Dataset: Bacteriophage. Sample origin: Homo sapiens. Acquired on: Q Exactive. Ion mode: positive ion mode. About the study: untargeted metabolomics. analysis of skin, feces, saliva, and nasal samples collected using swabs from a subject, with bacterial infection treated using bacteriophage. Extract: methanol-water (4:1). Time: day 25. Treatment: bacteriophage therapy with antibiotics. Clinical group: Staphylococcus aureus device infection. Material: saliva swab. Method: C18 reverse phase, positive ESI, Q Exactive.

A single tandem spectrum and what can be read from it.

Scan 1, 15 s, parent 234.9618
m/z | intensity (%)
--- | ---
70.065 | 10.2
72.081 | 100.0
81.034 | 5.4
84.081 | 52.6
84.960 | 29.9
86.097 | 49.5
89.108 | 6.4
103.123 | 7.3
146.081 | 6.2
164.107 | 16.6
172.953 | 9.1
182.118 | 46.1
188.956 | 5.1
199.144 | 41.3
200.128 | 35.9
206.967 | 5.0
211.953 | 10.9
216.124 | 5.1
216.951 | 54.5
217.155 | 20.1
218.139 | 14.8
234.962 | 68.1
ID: Likely inorganic or metal-containing ion. A better scan would help confirm this. Estimated probability 0.78.
